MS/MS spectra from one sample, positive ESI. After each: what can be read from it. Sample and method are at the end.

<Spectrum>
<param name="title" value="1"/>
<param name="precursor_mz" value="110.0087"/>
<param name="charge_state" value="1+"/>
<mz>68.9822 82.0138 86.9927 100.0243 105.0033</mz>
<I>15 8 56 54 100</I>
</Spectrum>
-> Likely magnesium adduct ion: MgC3H4NO2+. Estimated probability 0.96. Observed at 611 s. Energy setting: 57.

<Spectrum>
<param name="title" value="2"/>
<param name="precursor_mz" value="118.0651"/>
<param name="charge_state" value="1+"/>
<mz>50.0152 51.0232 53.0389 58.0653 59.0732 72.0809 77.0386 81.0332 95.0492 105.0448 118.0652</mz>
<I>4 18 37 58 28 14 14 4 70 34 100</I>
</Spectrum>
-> Ion formula C8H8N+; adduct and structure open. Observed at 612 s. Energy setting: 57.

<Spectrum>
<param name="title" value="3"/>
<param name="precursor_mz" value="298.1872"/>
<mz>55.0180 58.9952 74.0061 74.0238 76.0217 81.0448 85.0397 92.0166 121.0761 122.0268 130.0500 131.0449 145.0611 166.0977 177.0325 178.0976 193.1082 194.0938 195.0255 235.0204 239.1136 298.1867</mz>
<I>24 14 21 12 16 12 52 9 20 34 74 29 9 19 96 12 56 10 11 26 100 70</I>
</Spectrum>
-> [M]+ of C13H24N5O3; best candidate, uncertain: Diphthamide, C[N+](C)(C)C(CCc1nc(CC(N)C(=O)O)c[nH]1)C(N)=O. This scan alone may not settle the call. Estimated probability 0.67. The spectrum may be mixed. Observed at 602 s. Energy setting: 57.
Chance of each structure for C13H24N5O3 [M]+: Diphthamide, C[N+](C)(C)C(CCc1nc(CC(N)C(=O)O)c[nH]1)C(N)=O: 67%; other: 33%
Peak formulas, by exact mass: m/z 298.1867 C13H24N5O3+ (precursor); m/z 239.1136 C10H15N4O3+ (loss of C3H9N); m/z 193.1082 C9H13N4O+; m/z 178.0976 C9H12N3O+; m/z 166.0977 C8H12N3O+; m/z 145.0611 C5H9N2O3+; m/z 131.0449 C4H7N2O3+; m/z 130.0500 C5H8NO3+; m/z 121.0761 C7H9N2+; m/z 85.0397 C3H5N2O+; m/z 81.0448 C4H5N2+; m/z 74.0238 C2H4NO2+; m/z 55.0180 C3H3O+

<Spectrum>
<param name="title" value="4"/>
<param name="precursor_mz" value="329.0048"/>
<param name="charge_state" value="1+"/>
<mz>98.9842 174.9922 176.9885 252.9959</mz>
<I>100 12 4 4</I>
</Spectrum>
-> Best ion formula, uncertain: C9H19Cl3O4P+. The selected precursor is its M+2 isotope peak. Estimated probability 0.78. Observed at 612 s. Energy setting: 57.

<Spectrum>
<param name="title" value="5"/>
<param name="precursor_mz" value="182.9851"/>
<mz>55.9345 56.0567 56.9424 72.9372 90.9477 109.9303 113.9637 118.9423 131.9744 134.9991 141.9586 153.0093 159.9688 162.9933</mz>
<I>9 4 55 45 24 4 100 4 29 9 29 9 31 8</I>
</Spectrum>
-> Reads as inorganic or metal-containing ion. Estimated probability 0.80. Observed at 608 s. Energy setting: 57.

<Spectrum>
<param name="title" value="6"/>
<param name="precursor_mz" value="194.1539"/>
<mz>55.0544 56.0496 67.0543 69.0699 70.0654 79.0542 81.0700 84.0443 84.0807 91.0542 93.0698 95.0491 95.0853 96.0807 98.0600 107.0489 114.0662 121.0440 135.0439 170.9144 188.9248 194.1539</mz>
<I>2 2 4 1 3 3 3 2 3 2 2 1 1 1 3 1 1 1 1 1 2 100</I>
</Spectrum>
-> C12H20NO+; most likely C12H19NO as [M+H]+. No structure assigned. Estimated probability 0.84. Observed at 603 s. Energy setting: 57.
Chance of each structure for C12H19NO [M+H]+: 1-azatricyclo[7.3.1.05,13]tridecan-2-one, O=C1CCC2CCCC3CCCN1C32: 15%; 4-methyl-9-azatricyclo[7.3.0.03,5]dodecan-8-one, CC1C2CCC(=O)N3CCCC3CC12: 6%; C=CCC1CCCC(=O)N2CCCC12: 5%; other: 74%
Peak formulas, by exact mass: m/z 194.1539 C12H20NO+ (precursor); m/z 107.0489 C7H7O+ (loss of C5H13N); m/z 98.0600 C5H8NO+ (loss of C7H12); m/z 96.0807 C6H10N+ (loss of C6H10O); m/z 95.0853 C7H11+ (loss of C5H9NO); m/z 95.0491 C6H7O+ (loss of C6H13N); m/z 93.0698 C7H9+; m/z 91.0542 C7H7+; m/z 84.0807 C5H10N+; m/z 84.0443 C4H6NO+; m/z 81.0700 C6H9+; m/z 79.0542 C6H7+; m/z 70.0654 C4H8N+; m/z 69.0699 C5H9+; m/z 67.0543 C5H7+; m/z 56.0496 C3H6N+; m/z 55.0544 C4H7+

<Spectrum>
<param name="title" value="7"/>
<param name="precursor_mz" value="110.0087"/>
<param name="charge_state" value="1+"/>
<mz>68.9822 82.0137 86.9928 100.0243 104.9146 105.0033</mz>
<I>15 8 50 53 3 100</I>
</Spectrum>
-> Likely magnesium adduct ion: MgC3H4NO2+. Estimated probability 0.97. Observed at 603 s. Energy setting: 57.

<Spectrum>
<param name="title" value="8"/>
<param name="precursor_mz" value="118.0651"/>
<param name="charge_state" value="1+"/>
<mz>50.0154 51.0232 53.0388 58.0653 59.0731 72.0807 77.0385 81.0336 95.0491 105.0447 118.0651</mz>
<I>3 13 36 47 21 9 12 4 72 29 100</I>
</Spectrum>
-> Ion formula C8H8N+; adduct and structure open. Observed at 603 s. Energy setting: 57.

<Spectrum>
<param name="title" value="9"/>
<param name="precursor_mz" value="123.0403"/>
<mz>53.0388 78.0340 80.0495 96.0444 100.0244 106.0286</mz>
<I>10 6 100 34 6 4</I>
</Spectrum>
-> Low-mass fragments fit 53.0388 C4H5+. No confident formula. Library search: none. The spectrum may be mixed. Observed at 604 s. Energy setting: 57.

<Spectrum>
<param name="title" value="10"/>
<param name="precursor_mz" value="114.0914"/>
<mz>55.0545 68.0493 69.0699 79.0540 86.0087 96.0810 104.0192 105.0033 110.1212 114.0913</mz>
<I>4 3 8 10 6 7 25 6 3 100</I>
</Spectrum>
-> Ion formula C6H12NO+; adduct and structure open. Observed at 605 s. Energy setting: 57.

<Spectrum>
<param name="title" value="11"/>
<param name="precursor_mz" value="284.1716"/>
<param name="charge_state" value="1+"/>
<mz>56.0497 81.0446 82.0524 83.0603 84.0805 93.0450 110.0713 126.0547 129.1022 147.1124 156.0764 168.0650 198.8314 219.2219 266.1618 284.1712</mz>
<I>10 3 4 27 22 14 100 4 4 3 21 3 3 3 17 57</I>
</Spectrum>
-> [M+H]+ of C12H21N5O3; a weak lead is Histidinyl-Lysine, NCCCCC(NC(=O)C(N)Cc1c[nH]cn1)C(=O)O or something close to it. Class: Carboxylic acids and derivatives. Estimated probability 0.51. Observed at 611 s. Energy setting: 57.
Chance of each structure for C12H21N5O3 [M+H]+: Histidinyl-Lysine, NCCCCC(NC(=O)C(N)Cc1c[nH]cn1)C(=O)O: 33%; lysylhistidine, NCCCCC(N)C(=O)NC(Cc1cnc[nH]1)C(=O)O: 14%; other: 53%
Peak formulas, by exact mass: m/z 284.1712 C12H22N5O3+ (precursor); m/z 266.1618 C12H20N5O2+ (loss of H2O); m/z 156.0764 C6H10N3O2+; m/z 126.0547 C6H8NO2+; m/z 110.0713 C5H8N3+; m/z 93.0450 C5H5N2+; m/z 84.0805 C5H10N+; m/z 83.0603 C4H7N2+; m/z 56.0497 C3H6N+

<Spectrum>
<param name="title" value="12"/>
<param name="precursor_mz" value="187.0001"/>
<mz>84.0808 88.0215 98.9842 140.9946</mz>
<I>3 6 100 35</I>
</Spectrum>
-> Likely 3-phosphoglyceric acid, O=C(O)C(O)COP(=O)(O)O (C3H7O7P, [M+H]+). Class: Organooxygen compounds. Estimated probability 0.72. Observed at 612 s. Energy setting: 57.
Chance of each structure for C3H7O7P [M+H]+: 3-phosphoglyceric acid, O=C(O)C(O)COP(=O)(O)O: 72%; 2-phosphoglyceric acid, O=C(O)C(CO)OP(=O)(O)O: 7%; other: 21%
Peak formulas, by exact mass: m/z 140.9946 C2H6O5P+ (loss of CH2O2); m/z 98.9842 H4O4P+ (loss of C3H4O3)

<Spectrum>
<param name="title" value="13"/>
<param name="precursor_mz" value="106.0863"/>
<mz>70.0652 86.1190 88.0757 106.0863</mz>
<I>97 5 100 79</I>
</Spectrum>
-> C4H12NO2+; most likely C4H11NO2 as [M+H]+. No structure assigned. Estimated probability 0.80. Observed at 601 s. Energy setting: 57.
Chance of each structure for C4H11NO2 [M+H]+: Diethanolamine, OCCNCCO: 6%; 1-[hydroxy(methyl)amino]propan-2-ol, CC(O)CN(C)O: 4%; 1-aminobutane-1,3-diol, CC(O)CC(N)O: 3%; other: 87%
Peak formulas, by exact mass: m/z 106.0863 C4H12NO2+ (precursor); m/z 88.0757 C4H10NO+ (loss of H2O); m/z 70.0652 C4H8N+ (loss of 2 H2O)

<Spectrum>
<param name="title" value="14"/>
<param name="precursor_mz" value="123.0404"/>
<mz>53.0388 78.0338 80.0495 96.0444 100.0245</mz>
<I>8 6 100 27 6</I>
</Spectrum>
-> Low-mass fragments fit 53.0388 C4H5+. No confident formula. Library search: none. The spectrum may be mixed. Observed at 609 s. Energy setting: 57.

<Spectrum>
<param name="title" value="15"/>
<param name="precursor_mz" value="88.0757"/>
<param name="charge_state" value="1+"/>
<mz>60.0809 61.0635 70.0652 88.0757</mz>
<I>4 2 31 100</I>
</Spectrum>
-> C4H10NO+; most likely C4H9NO as [M+H]+. No structure assigned. Estimated probability 0.87. Observed at 607 s. Energy setting: 57.
Chance of each structure for C4H9NO [M+H]+: 2-(1-Aziridinyl)ethanol, OCCN1CC1: 26%; (1-methylaziridin-2-yl)methanol, CN1CC1CO: 4%; 2-aminobut-3-en-2-ol, C=CC(C)(N)O: 4%; other: 66%
Peak formulas, by exact mass: m/z 88.0757 C4H10NO+ (precursor); m/z 70.0652 C4H8N+ (loss of H2O); m/z 60.0809 C3H10N+ (loss of CO)

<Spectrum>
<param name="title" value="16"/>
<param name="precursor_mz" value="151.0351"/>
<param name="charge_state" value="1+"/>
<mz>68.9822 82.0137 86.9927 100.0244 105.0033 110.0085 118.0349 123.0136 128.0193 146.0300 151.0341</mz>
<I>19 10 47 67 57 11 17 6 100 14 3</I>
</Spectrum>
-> Likely magnesium adduct ion: MgC5H7N2O2+. Estimated probability 0.79. Observed at 602 s. Energy setting: 57.

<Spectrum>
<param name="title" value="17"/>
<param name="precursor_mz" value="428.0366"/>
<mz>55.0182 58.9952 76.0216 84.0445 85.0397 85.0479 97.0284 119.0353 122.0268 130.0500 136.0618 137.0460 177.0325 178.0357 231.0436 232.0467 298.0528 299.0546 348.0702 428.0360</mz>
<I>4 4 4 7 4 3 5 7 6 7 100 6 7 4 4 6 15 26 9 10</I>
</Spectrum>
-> [M+H]+ of C10H15N5O10P2; best candidate, uncertain: Adenosine 5'-diphosphate, Nc1ncnc2c1ncn2C1OC(COP(=O)(O)OP(=O)(O)O)C(O)C1O. Class: Purine nucleotides. Estimated probability 0.67. Observed at 606 s. Energy setting: 57.
Chance of each structure for C10H15N5O10P2 [M+H]+: Adenosine 5'-diphosphate, Nc1ncnc2c1ncn2C1OC(COP(=O)(O)OP(=O)(O)O)C(O)C1O: 67%; Adenosine 3',5'-diphosphate, Nc1ncnc2c1ncn2C1OC(COP(=O)(O)O)C(OP(=O)(O)O)C1O: 4%; other: 29%
Peak formulas, by exact mass: m/z 428.0360 C10H16N5O10P2+ (precursor); m/z 348.0702 C10H15N5O7P+ (loss of HPO3); m/z 232.0467 C9H6N5O3+; m/z 137.0460 C5H5N4O+; m/z 136.0618 C5H6N5+; m/z 130.0500 C5H8NO3+; m/z 119.0353 C5H3N4+; m/z 97.0284 C5H5O2+; m/z 85.0397 C3H5N2O+; m/z 84.0445 C4H6NO+

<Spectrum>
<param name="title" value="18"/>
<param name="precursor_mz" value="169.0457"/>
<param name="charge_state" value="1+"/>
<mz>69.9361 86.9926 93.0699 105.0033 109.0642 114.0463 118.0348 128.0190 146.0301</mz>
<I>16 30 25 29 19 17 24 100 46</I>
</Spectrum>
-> Likely magnesium adduct ion: MgC5H9N2O3+. Estimated probability 0.56. Observed at 604 s. Energy setting: 57.

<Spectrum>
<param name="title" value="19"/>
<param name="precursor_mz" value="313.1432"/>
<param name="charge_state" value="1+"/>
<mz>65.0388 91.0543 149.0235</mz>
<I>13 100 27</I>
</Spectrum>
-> Likely Benzyl butyl phthalate, CCCCOC(=O)c1ccccc1C(=O)OCc1ccccc1 or a close isomer (C19H20O4, [M+H]+). Class: Benzene and substituted derivatives. Estimated probability 0.85. Observed at 605 s. Energy setting: 57.
Chance of each structure for C19H20O4 [M+H]+: Benzyl butyl phthalate, CCCCOC(=O)c1ccccc1C(=O)OCc1ccccc1: 85%; other: 15%
Peak formulas, by exact mass: m/z 149.0235 C8H5O3+; m/z 91.0543 C7H7+; m/z 65.0388 C5H5+

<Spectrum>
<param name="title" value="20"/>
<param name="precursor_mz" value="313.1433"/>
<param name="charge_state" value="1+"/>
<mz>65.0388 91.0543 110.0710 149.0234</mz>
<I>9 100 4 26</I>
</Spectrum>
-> Likely Benzyl butyl phthalate, CCCCOC(=O)c1ccccc1C(=O)OCc1ccccc1 or a close isomer (C19H20O4, [M+H]+). Class: Benzene and substituted derivatives. Estimated probability 0.84. Observed at 610 s. Energy setting: 57.
Chance of each structure for C19H20O4 [M+H]+: Benzyl butyl phthalate, CCCCOC(=O)c1ccccc1C(=O)OCc1ccccc1: 84%; other: 16%
Peak formulas, by exact mass: m/z 149.0234 C8H5O3+; m/z 91.0543 C7H7+; m/z 65.0388 C5H5+

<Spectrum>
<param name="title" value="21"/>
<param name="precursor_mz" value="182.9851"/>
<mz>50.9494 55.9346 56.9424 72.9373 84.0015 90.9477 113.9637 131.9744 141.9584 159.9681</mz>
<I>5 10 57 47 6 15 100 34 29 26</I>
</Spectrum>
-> Reads as inorganic or metal-containing ion. Estimated probability 0.80. Observed at 603 s. Energy setting: 57.

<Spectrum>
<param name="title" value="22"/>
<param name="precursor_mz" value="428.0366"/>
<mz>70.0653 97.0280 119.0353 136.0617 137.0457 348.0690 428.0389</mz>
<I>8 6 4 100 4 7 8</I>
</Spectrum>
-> [M+H]+ of C10H15N5O10P2; best candidate, uncertain: Adenosine 5'-diphosphate, Nc1ncnc2c1ncn2C1OC(COP(=O)(O)OP(=O)(O)O)C(O)C1O. Estimated probability 0.68. Observed at 601 s. Energy setting: 57.
Chance of each structure for C10H15N5O10P2 [M+H]+: Adenosine 5'-diphosphate, Nc1ncnc2c1ncn2C1OC(COP(=O)(O)OP(=O)(O)O)C(O)C1O: 68%; Adenosine 3',5'-diphosphate, Nc1ncnc2c1ncn2C1OC(COP(=O)(O)O)C(OP(=O)(O)O)C1O: 5%; other: 27%
Peak formulas, by exact mass: m/z 428.0389 C10H16N5O10P2+ (precursor); m/z 136.0617 C5H6N5+; m/z 97.0280 C5H5O2+; m/z 70.0653 C4H8N+

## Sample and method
Source: Homo sapiens; Rickettsia parkeri
MS platform: Thermo Q Exactive HF hybrid Orbitrap
This injection: strain: A549; time: 4 days; material: A549 cells; treatment: Rickettsia parkeri infection; genotype: Rickettsia parkeri & human
Data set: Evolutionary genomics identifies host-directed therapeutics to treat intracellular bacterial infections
